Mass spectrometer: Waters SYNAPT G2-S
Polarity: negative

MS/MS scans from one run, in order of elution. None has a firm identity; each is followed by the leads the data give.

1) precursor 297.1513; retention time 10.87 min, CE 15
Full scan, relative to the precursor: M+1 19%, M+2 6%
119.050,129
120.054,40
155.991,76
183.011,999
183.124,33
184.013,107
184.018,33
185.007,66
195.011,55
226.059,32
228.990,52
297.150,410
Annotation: C16H25O3S-; most likely C16H26O3S as [M-H]-. No structure assigned. Class: Benzene and substituted derivatives. This scan alone may not settle the call.
Candidates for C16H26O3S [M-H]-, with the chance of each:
- 4-decan-5-ylbenzenesulfonic acid, CCCCCC(CCCC)c1ccc(S(=O)(=O)O)cc1, p=12%
- 4-decan-3-ylbenzenesulfonic acid, CCCCCCCC(CC)c1ccc(S(=O)(=O)O)cc1, p=4%
- C10-LAS, CCCCCCC(CCC)c1ccc(S(=O)(=O)O)cc1, p=3%
- none of these, p=81%
Assigned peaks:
- 119.050: C8H7O-
- 183.011: C8H7O3S-
- 297.150: C16H25O3S- precursor

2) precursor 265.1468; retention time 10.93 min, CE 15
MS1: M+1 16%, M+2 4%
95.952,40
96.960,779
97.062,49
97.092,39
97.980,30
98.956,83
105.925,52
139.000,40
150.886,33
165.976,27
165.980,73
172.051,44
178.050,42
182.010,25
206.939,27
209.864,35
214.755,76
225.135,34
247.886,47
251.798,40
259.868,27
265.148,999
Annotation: Likely Dodecyl sulfate, CCCCCCCCCCCCOS(=O)(=O)O or a close isomer (C12H26O4S, [M-H]-). Class: Organic sulfuric acids and derivatives. This scan alone may not settle the call.
Candidates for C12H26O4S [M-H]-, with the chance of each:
- Dodecyl sulfate, CCCCCCCCCCCCOS(=O)(=O)O, p=85%
- none of these, p=15%
Assigned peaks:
- 96.960: HO4S-
- 265.148: C12H25O4S- precursor

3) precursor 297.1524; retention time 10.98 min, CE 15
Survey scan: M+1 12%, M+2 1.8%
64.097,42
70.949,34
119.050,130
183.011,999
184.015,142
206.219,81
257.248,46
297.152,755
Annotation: C16H25O3S-; most likely C16H26O3S as [M-H]-. No structure assigned. Class: Benzene and substituted derivatives. This scan alone may not settle the call.
Candidates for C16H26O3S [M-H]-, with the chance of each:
- 4-decan-5-ylbenzenesulfonic acid, CCCCCC(CCCC)c1ccc(S(=O)(=O)O)cc1, p=12%
- 4-decan-3-ylbenzenesulfonic acid, CCCCCCCC(CC)c1ccc(S(=O)(=O)O)cc1, p=4%
- C10-LAS, CCCCCCC(CCC)c1ccc(S(=O)(=O)O)cc1, p=3%
- none of these, p=81%
Assigned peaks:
- 119.050: C8H7O-
- 183.011: C8H7O3S-
- 297.152: C16H25O3S- precursor

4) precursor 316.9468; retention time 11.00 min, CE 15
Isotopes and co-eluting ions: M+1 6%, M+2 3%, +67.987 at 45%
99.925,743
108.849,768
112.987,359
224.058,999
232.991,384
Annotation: Tentative composition C14H9Cl4-. Much of the strong signal is not assigned to this ion.

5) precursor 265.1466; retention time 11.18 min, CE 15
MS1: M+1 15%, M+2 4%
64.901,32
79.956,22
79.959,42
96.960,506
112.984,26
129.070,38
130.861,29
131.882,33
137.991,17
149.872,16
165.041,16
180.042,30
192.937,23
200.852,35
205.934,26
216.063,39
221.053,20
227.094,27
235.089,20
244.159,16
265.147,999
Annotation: Tentative composition C15H21O4-. This scan alone may not settle the call.

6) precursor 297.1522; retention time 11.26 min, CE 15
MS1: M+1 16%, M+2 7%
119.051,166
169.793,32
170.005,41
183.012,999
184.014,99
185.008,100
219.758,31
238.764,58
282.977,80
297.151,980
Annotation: C16H25O3S-; most likely C16H26O3S as [M-H]-. No structure assigned. Class: Benzene and substituted derivatives. This scan alone may not settle the call.
Candidates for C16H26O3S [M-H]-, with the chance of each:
- 4-decan-5-ylbenzenesulfonic acid, CCCCCC(CCCC)c1ccc(S(=O)(=O)O)cc1, p=12%
- 4-decan-3-ylbenzenesulfonic acid, CCCCCCCC(CC)c1ccc(S(=O)(=O)O)cc1, p=4%
- C10-LAS, CCCCCCC(CCC)c1ccc(S(=O)(=O)O)cc1, p=3%
- none of these, p=81%
Assigned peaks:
- 119.051: C8H7O-
- 183.012: C8H7O3S-
- 297.151: C16H25O3S- precursor

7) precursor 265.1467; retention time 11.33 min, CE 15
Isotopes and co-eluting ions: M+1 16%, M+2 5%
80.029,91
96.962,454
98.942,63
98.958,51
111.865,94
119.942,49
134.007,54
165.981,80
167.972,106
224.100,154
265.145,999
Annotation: Tentative composition C12H25O4S-. This scan alone may not settle the call.

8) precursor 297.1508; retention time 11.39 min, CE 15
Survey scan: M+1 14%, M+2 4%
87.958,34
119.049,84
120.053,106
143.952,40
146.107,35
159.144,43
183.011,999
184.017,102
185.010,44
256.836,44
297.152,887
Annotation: C16H25O3S-; most likely C16H26O3S as [M-H]-. No structure assigned. This scan alone may not settle the call.
Candidates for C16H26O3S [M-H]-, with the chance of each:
- 4-decylbenzenesulfonic acid, CCCCCCCCCCc1ccc(S(=O)(=O)O)cc1, p=29%
- 4-decan-3-ylbenzenesulfonic acid, CCCCCCCC(CC)c1ccc(S(=O)(=O)O)cc1, p=3%
- none of these, p=68%
Assigned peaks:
- 119.049: C8H7O-
- 183.011: C8H7O3S-
- 297.152: C16H25O3S- precursor

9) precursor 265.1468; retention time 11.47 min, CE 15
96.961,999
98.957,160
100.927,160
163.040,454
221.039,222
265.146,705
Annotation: Tentative composition C12H25O4S-. The spectrum may be mixed.
Candidates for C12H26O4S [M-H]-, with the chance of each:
- Dodecyl sulfate, CCCCCCCCCCCCOS(=O)(=O)O, p=30%
- none of these, p=70%
Assigned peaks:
- 96.961: HO4S-
- 265.146: C12H25O4S- precursor

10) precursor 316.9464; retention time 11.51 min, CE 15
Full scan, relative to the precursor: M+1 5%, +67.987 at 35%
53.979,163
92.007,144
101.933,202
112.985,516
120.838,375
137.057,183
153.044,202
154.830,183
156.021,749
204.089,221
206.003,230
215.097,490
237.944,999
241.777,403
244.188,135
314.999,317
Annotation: Ranked ion formulas (unconfirmed): C10H6ClN2O4S2-, score 0.16. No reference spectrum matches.

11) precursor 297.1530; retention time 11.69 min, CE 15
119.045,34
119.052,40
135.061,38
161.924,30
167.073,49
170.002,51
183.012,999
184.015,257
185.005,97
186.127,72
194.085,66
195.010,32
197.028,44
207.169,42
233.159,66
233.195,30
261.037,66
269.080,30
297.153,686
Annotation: C16H25O3S-; most likely C16H26O3S as [M-H]-. No structure assigned. Class: Benzene and substituted derivatives. This scan alone may not settle the call.
Assigned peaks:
- 183.012: C8H7O3S-
- 197.028: C9H9O3S-
- 297.153: C16H25O3S- precursor

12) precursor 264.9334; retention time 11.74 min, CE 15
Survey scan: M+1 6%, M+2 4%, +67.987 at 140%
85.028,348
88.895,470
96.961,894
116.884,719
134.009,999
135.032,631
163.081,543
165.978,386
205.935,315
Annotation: Reads as inorganic or metal-containing ion. This scan alone may not settle the call.

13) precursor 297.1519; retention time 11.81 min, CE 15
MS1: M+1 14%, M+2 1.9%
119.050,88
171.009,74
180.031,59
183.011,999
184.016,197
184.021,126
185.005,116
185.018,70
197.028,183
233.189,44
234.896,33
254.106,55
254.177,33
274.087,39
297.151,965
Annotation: C16H25O3S-; most likely C16H26O3S as [M-H]-. No structure assigned. Class: Benzene and substituted derivatives. This scan alone may not settle the call.
Candidates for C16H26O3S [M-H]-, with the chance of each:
- 4-decan-5-ylbenzenesulfonic acid, CCCCCC(CCCC)c1ccc(S(=O)(=O)O)cc1, p=12%
- 4-decan-3-ylbenzenesulfonic acid, CCCCCCCC(CC)c1ccc(S(=O)(=O)O)cc1, p=4%
- C10-LAS, CCCCCCC(CCC)c1ccc(S(=O)(=O)O)cc1, p=3%
- none of these, p=81%
Assigned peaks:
- 119.050: C8H7O-
- 183.011: C8H7O3S-
- 197.028: C9H9O3S-
- 233.189: C16H25O- (loss of O2S)
- 297.151: C16H25O3S- precursor

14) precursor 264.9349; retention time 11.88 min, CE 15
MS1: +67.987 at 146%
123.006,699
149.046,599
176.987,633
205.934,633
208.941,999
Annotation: Reads as inorganic or metal-containing ion. This scan alone may not settle the call.

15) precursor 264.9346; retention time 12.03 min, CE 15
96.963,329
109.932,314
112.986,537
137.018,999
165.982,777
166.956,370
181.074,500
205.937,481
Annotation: Reads as inorganic or metal-containing ion. This scan alone may not settle the call. The spectrum may be mixed.

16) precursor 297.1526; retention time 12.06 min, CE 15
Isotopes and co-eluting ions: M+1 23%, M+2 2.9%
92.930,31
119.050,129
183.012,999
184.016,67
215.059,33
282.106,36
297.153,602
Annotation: C16H25O3S-; most likely C16H26O3S as [M-H]-. No structure assigned. Class: Benzene and substituted derivatives. This scan alone may not settle the call.
Assigned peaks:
- 119.050: C8H7O-
- 183.012: C8H7O3S-
- 297.153: C16H25O3S- precursor

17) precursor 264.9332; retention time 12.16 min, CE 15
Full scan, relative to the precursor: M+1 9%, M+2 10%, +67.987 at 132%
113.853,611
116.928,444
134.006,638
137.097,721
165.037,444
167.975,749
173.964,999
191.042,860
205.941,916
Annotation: Reads as inorganic or metal-containing ion. This scan alone may not settle the call.

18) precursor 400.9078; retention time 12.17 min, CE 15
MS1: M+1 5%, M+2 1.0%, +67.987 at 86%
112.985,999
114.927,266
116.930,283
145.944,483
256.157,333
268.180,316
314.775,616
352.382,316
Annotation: Probably not a sample metabolite as such: salt cluster ion, C6H6O12Na4K-. This scan alone may not settle the call.

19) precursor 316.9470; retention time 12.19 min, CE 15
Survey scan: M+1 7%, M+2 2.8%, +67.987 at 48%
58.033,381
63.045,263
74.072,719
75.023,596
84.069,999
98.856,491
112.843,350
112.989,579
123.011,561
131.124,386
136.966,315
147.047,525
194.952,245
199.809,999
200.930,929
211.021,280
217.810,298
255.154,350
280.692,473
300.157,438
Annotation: No formula scored well. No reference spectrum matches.

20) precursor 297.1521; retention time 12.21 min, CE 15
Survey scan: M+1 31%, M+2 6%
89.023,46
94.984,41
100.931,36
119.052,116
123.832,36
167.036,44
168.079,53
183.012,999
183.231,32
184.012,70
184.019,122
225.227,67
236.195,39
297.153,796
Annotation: C16H25O3S-; most likely C16H26O3S as [M-H]-. No structure assigned. Class: Benzene and substituted derivatives. This scan alone may not settle the call.
Candidates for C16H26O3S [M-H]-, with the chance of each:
- 4-decan-5-ylbenzenesulfonic acid, CCCCCC(CCCC)c1ccc(S(=O)(=O)O)cc1, p=12%
- 4-decan-3-ylbenzenesulfonic acid, CCCCCCCC(CC)c1ccc(S(=O)(=O)O)cc1, p=4%
- C10-LAS, CCCCCCC(CCC)c1ccc(S(=O)(=O)O)cc1, p=3%
- none of these, p=81%
Assigned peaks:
- 89.023: C3H5O3-
- 183.012: C8H7O3S-
- 297.153: C16H25O3S- precursor

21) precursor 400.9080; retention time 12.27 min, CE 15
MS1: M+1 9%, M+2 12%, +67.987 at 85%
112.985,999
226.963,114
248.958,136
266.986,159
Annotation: Probably not a sample metabolite as such: salt cluster ion, C6H6O12Na4K-. This scan alone may not settle the call.

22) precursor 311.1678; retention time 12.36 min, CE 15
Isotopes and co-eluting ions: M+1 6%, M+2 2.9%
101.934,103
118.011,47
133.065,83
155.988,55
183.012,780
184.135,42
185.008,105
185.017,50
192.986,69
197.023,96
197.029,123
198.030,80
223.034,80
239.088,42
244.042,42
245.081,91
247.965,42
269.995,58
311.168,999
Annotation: C17H27O3S-; most likely C17H28O3S as [M-H]-. No structure assigned. Class: Benzene and substituted derivatives.
Candidates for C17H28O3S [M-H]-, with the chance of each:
- 4-undecylbenzenesulfonic acid, CCCCCCCCCCCc1ccc(S(=O)(=O)O)cc1, p=20%
- 4-undecan-3-ylbenzenesulfonic acid, CCCCCCCCC(CC)c1ccc(S(=O)(=O)O)cc1, p=5%
- C11-LAS, CCCCCCC(CCCC)c1ccc(S(=O)(=O)O)cc1, p=5%
- none of these, p=70%
Assigned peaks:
- 133.065: C9H9O-
- 183.012: C8H7O3S-
- 197.029: C9H9O3S-
- 311.168: C17H27O3S- precursor
